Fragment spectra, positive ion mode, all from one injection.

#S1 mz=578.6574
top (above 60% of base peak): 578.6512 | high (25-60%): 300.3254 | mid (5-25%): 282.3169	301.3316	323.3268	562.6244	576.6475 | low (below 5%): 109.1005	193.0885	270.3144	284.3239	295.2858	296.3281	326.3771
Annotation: By mass alone: 109.1005 C8H13+. Retention time: 12.2 min.

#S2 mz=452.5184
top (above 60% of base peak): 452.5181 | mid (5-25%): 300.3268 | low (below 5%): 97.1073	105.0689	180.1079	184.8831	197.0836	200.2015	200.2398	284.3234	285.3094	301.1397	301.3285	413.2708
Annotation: Tentative composition C31H66N+. A better scan would help confirm this. Retention time: 8.4 min.

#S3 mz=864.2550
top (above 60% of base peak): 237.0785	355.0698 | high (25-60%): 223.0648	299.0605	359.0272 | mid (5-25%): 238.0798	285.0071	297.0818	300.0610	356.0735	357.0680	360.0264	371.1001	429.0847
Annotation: Likely siloxane background ion. Confidence 0.95. Retention time: 10.3 min.

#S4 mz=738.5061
top (above 60% of base peak): 164.0101 | high (25-60%): 120.9683 [C2H2O4P+]	576.5023 | mid (5-25%): 95.0886	184.0727	463.2166	474.3744	575.4891	597.4801	598.4912 [C33H70NNaO4P+]	599.4957	601.5174 [C37H70NaO4+]	695.4646 [C37H69NaO8P+]	736.5924
Annotation: Tentative composition C39H74NNaO8P+. Class: Glycerophospholipids. A better scan would help confirm this. Confidence 0.90. Retention time: 8.3 min.

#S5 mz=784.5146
top (above 60% of base peak): 184.0739 [C5H15NO4P+] | mid (5-25%): 185.0779	207.9956	599.5033 [C39H67O4+] | low (below 5%): 123.1178 [C9H15+]	601.5140
Annotation: Tentative composition C42H75NO10P+. Class: Glycerophospholipids. Confidence 0.79. Retention time: 7.6 min.

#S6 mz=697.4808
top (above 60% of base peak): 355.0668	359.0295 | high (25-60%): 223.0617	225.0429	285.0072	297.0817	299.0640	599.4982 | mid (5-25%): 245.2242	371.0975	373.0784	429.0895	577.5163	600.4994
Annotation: Not annotated. Retention time: 8.6 min.

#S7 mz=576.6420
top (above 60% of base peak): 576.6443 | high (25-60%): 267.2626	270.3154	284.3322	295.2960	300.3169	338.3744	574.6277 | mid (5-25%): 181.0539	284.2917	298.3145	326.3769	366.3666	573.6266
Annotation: Tentative composition C40H82N+. Much of the strong signal is not assigned to this ion. Retention time: 11.0 min.

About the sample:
Instrument: maXis
Method: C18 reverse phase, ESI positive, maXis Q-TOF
Run type: blank
Dataset: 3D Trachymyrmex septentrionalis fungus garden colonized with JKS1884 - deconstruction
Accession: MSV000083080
